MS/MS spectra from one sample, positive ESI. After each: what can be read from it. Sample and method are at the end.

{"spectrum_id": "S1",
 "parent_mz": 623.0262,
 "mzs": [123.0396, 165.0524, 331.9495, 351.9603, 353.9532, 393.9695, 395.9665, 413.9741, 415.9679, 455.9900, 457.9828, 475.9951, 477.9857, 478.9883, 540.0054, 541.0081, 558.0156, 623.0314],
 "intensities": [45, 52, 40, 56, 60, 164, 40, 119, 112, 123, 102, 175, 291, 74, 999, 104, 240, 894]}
Likely inorganic or metal-containing ion. Observed at 546 s.

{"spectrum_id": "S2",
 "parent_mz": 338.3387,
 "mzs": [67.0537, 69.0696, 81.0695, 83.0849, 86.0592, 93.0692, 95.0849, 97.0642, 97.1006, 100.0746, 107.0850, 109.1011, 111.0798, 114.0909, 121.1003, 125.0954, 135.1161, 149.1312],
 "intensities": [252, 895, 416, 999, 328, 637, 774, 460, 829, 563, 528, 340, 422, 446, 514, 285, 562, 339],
 "ann": ["C5H7+", "C5H9+", "C6H9+", "C6H11+", "C4H8NO+", "C7H9+", "C7H11+", "C6H9O+", "C7H13+", "C5H10NO+", "C8H11+", "C8H13+", "C7H11O+", "C6H12NO+", "C9H13+", "C8H13O+", "C10H15+", "C11H17+"]}
Tentative composition C22H44NO+. Observed at 592 s.

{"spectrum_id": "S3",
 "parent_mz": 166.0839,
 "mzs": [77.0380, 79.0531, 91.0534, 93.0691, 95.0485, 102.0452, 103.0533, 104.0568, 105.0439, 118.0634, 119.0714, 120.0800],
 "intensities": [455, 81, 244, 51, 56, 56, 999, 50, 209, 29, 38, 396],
 "ann": ["C6H5+", "C6H7+", "C7H7+", "C7H9+", "C6H7O+", "", "C8H7+", "", "", "", "", "C8H10N+"]}
[M+H]+ of C9H11NO2; best candidate, uncertain: Phenylalanine, NC(Cc1ccccc1)C(=O)O. Observed at 58 s.
Possible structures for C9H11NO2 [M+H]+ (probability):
- 67% Phenylalanine, NC(Cc1ccccc1)C(=O)O
- 33% something else

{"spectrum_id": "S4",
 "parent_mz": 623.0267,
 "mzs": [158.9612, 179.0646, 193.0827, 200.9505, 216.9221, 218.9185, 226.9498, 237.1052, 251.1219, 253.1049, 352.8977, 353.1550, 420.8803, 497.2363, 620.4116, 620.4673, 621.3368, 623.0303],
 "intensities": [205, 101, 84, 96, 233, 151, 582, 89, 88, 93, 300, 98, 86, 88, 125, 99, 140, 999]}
Likely inorganic or metal-containing ion. This scan alone may not settle the call. Observed at 643 s.

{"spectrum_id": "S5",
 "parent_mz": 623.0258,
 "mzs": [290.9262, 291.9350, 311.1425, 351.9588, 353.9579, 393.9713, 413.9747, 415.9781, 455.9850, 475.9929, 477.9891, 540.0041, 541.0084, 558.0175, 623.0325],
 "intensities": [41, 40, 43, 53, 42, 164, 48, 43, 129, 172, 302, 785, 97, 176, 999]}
Likely inorganic or metal-containing ion. Observed at 514 s.

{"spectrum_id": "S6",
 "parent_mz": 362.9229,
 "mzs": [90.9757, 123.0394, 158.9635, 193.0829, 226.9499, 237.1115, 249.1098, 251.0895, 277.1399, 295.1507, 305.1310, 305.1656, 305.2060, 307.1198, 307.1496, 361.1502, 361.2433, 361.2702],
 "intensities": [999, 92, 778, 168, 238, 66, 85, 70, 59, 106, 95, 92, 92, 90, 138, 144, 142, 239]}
Likely inorganic or metal-containing ion. This scan alone may not settle the call. Observed at 641 s.

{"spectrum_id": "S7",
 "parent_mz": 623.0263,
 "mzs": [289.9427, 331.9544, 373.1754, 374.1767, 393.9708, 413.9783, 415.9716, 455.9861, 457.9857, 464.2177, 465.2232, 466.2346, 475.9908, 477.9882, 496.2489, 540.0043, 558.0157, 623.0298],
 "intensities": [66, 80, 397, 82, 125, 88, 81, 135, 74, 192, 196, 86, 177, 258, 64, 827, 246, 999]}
Likely inorganic or metal-containing ion. Observed at 260 s.

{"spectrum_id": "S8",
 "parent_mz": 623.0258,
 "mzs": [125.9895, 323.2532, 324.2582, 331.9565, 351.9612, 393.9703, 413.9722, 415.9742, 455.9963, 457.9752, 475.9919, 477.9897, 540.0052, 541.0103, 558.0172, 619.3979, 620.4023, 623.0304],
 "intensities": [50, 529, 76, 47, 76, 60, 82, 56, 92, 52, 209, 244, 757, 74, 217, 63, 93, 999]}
Likely inorganic or metal-containing ion. This scan alone may not settle the call. Observed at 451 s.

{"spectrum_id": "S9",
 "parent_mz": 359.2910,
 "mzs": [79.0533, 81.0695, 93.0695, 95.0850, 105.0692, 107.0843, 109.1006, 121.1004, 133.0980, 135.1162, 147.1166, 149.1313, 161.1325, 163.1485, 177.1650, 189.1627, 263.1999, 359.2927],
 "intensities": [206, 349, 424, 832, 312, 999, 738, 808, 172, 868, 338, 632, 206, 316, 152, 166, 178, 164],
 "ann": ["C6H7+", "C6H9+", "C7H9+", "C7H11+", "C8H9+", "C8H11+", "C8H13+", "C9H13+", "", "C10H15+", "C11H15+", "C11H17+", "C12H17+", "C12H19+", "C13H21+", "C14H21+", "C17H27O2+", "precursor"]}
[M+H-H2O]+ of C24H40O3; best candidate, uncertain: Lithocholic acid, CC(CCC(=O)O)C1CCC2C3CCC4CC(O)CCC4(C)C3CCC12C. Class: Steroids and steroid derivatives. Observed at 438 s.
Possible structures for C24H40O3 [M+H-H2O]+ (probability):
- 59% Lithocholic acid, CC(CCC(=O)O)C1CCC2C3CCC4CC(O)CCC4(C)C3CCC12C
- 4% CC(CCC(=O)O)C1CCC2C3CCC4CCCC(O)C4(C)C3CCC12C
- 3% 7alpha-Hydroxy-5beta-cholan-24-oic Acid, CC(CCC(=O)O)C1CCC2C3C(O)CC4CCCCC4(C)C3CCC12C
- 34% something else

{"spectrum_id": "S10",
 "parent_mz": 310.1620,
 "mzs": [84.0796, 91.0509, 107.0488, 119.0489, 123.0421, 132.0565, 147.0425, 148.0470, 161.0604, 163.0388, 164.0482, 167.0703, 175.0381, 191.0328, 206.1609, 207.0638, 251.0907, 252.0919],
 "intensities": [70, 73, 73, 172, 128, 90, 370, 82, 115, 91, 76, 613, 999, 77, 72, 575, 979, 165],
 "ann": ["C5H10N+", "", "C7H7O+", "C8H7O+", "C7H7O2+", "", "C9H7O2+", "", "C10H9O2+", "C9H7O3+", "", "C9H11O3+", "", "", "", "C11H11O4+", "C13H15O5+", ""]}
Composition C16H24NO5+; not identified further. Class: Cinnamic acids and derivatives. Observed at 192 s.

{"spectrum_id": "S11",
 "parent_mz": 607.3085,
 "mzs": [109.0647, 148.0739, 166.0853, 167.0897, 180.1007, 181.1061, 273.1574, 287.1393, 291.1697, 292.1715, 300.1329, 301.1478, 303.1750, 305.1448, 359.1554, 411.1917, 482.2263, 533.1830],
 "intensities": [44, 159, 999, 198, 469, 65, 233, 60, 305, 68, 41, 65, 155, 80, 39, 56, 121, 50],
 "ann": ["C7H9O+", "", "C9H12NO2+", "", "C10H14NO2+", "", "", "C16H19N2O3+", "C16H23N2O3+", "", "C16H18N3O3+", "", "C22H23O+", "C11H21N4O6+", "", "", "C26H32N3O6+", ""]}
C33H43N4O7+; most likely C33H42N4O7 as [M+H]+. No structure assigned. Class: Tetrapyrroles and derivatives. Observed at 299 s.

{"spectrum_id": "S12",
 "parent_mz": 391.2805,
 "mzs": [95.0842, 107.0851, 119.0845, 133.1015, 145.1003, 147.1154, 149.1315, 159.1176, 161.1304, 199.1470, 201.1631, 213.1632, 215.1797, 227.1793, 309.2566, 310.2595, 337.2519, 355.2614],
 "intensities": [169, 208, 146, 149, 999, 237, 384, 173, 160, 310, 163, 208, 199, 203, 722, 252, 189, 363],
 "ann": ["C7H11+", "C8H11+", "C9H11+", "C10H13+", "C11H13+", "C11H15+", "C11H17+", "C12H15+", "", "C15H19+", "C15H21+", "C16H21+", "C16H23+", "C17H23+", "C23H33+", "", "C24H33O+", "C24H35O2+"]}
[M+H]+ of C24H38O4; best candidate, uncertain: 12-Ketolithocholic acid, CC(CCC(=O)O)C1CCC2C3CCC4CC(O)CCC4(C)C3CC(=O)C12C. Class: Steroids and steroid derivatives. Observed at 357 s.
Possible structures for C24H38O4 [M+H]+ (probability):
- 56% 12-Ketolithocholic acid, CC(CCC(=O)O)C1CCC2C3CCC4CC(O)CCC4(C)C3CC(=O)C12C
- 5% CC(CC(O)C(=O)O)C1CCC2C3CCC4CCCCC4(C)C3CC(=O)C12C
- 4% 7beta-Hydroxy-12-oxo-5beta-cholan-24-oic Acid, CC(CCC(=O)O)C1CCC2C3C(O)CC4CCCCC4(C)C3CC(=O)C12C
- 35% something else

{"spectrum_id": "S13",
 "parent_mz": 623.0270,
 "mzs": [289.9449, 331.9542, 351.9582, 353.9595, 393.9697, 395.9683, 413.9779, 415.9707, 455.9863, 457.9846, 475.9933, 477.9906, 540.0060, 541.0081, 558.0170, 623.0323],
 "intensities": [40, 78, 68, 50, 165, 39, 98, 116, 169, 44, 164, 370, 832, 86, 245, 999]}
Likely inorganic or metal-containing ion. Observed at 1 s.

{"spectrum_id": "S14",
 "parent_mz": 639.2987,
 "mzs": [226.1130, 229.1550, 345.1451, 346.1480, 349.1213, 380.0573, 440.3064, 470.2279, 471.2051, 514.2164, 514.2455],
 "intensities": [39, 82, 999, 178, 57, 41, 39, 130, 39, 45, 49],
 "ann": ["", "C11H21N2O3+", "", "", "", "", "", "", "", "", "C28H36NO8+"]}
C33H43N4O9+; most likely C33H42N4O9 as [M+H]+. No structure assigned. Class: Tetrapyrroles and derivatives. Observed at 259 s.

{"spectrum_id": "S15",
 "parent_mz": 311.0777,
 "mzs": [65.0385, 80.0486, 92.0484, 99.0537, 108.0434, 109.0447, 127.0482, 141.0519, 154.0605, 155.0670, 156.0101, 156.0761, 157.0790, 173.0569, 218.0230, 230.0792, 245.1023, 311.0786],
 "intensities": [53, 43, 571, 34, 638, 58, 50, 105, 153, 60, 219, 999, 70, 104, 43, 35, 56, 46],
 "ann": ["C5H5+", "C5H6N+", "C6H6N+ (*c1ccc(N)cc1)", "", "C6H6NO+", "", "C5H7N2O2+", "", "C6H8N3O2+ (*Nc1cc(OC)nc(OC)n1)", "", "", "C6H10N3O2+ (*Nc1cc(OC)nc(OC)n1)", "", "C6H9N2O4+", "C6H8N3O4S+ (*S(=O)(=O)Nc1cc(OC)nc(OC)n1)", "", "C12H13N4O2+", "precursor"]}
[M+H]+ of C12H14N4O4S, probably Sulfadimethoxine, COc1cc(NS(=O)(=O)c2ccc(N)cc2)nc(OC)n1. Observed at 260 s.
Possible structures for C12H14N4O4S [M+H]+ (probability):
- 77% Sulfadimethoxine, COc1cc(NS(=O)(=O)c2ccc(N)cc2)nc(OC)n1
- 9% sulphamoprine, COc1cc(OC)nc(NS(=O)(=O)c2ccc(N)cc2)n1
- 5% Sulfadoxine, COc1ncnc(NS(=O)(=O)c2ccc(N)cc2)c1OC
- 9% something else

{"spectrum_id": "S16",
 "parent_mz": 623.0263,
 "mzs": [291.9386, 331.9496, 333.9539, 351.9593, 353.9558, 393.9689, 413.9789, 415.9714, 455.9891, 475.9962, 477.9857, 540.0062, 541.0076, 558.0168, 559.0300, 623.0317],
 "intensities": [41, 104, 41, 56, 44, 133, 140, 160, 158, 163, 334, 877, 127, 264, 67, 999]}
Likely inorganic or metal-containing ion. Observed at 323 s.

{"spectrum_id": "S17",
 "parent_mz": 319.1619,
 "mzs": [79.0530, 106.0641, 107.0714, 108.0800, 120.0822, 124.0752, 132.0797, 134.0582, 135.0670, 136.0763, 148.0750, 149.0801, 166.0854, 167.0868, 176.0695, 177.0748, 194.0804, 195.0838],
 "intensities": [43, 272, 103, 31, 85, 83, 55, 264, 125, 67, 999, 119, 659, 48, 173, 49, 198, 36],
 "ann": ["C6H7+", "C7H8N+", "C4H11O3+", "", "C8H10N+", "C7H10NO+", "C9H10N+", "C8H8NO+", "", "C8H10NO+", "C9H10NO+", "", "C9H12NO2+", "", "C10H10NO2+", "", "C10H12NO3+", ""]}
C17H23N2O4+; most likely C17H22N2O4 as [M+H]+. No structure assigned. Observed at 248 s.

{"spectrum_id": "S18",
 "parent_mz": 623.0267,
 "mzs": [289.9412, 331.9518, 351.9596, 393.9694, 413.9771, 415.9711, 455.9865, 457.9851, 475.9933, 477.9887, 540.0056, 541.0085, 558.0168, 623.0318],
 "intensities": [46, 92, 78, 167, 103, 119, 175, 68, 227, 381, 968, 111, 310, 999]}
Likely inorganic or metal-containing ion. Observed at 163 s.

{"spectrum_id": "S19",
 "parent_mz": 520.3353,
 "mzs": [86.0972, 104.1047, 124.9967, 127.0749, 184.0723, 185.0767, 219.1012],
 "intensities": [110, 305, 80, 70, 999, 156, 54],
 "ann": ["C5H12N+", "", "", "C7H11O2+", "C5H15NO4P+", "", "C13H15O3+"]}
A weak lead: LPC 18:2, C26H50NO7P, [M+H]+. Observed at 389 s.

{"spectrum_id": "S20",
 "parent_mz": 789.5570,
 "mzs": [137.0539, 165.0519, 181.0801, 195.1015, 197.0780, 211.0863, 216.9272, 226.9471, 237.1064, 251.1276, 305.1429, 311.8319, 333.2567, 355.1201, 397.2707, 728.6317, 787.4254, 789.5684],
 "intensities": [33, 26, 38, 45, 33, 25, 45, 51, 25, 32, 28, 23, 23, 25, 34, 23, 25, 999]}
Tentative composition C48H78NaO7+. Another ion of the same compound would help confirm this. Observed at 574 s.

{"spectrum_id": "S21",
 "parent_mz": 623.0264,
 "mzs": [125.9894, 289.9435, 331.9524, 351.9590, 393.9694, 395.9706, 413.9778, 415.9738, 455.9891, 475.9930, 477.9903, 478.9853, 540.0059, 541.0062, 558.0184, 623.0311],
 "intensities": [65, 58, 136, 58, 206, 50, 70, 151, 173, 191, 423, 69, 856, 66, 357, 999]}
Likely inorganic or metal-containing ion. Observed at 388 s.

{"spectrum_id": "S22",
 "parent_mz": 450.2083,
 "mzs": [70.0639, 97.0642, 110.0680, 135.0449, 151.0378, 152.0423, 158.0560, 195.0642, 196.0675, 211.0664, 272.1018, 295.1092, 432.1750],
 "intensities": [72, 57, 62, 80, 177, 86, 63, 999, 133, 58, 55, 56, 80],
 "ann": ["C4H8N+", "C6H9O+", "", "C8H7O2+", "C8H7O3+", "", "", "C10H11O4+", "", "", "", "", ""]}
C23H32NO8+; most likely C23H32NO8 as [M]+. No structure assigned. This scan alone may not settle the call. Observed at 187 s.
Possible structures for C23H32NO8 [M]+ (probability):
- 14% COc1cc(C(O)C(CO)Oc2ccc(C(=O)OCC[N+](C)(C)C)cc2OC)ccc1O (in silico)
- 86% something else

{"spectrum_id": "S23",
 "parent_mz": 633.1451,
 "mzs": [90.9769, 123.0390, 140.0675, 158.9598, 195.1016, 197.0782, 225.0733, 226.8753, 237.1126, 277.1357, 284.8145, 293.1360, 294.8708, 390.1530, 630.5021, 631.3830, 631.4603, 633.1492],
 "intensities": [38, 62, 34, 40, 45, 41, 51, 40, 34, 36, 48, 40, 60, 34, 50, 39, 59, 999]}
Tentative composition C27H30NaO16+. This scan alone may not settle the call. Observed at 566 s.

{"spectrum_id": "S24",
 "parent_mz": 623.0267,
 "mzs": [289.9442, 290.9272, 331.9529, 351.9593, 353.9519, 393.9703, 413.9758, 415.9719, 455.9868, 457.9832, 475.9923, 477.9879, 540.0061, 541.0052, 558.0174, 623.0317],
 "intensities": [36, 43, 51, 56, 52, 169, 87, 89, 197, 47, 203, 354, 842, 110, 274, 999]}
Likely inorganic or metal-containing ion. Observed at 225 s.

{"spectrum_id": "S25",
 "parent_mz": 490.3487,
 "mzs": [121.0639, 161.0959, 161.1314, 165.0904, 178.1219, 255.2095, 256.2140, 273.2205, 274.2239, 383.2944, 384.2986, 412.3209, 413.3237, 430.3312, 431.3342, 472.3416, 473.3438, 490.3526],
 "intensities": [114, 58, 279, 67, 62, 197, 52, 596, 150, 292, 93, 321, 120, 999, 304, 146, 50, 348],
 "ann": ["C8H9O+", "C11H13O+", "C12H17+", "C10H13O2+", "C11H16NO+", "C19H27+", "", "C19H29O+", "", "C26H39O2+", "", "C27H42NO2+", "", "C27H44NO3+", "", "C29H46NO4+", "", "precursor"]}
Tentative composition C29H48NO5+. This scan alone may not settle the call. Observed at 294 s.

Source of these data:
Sample origin: Homo sapiens
Acquired on: maXis
Sample: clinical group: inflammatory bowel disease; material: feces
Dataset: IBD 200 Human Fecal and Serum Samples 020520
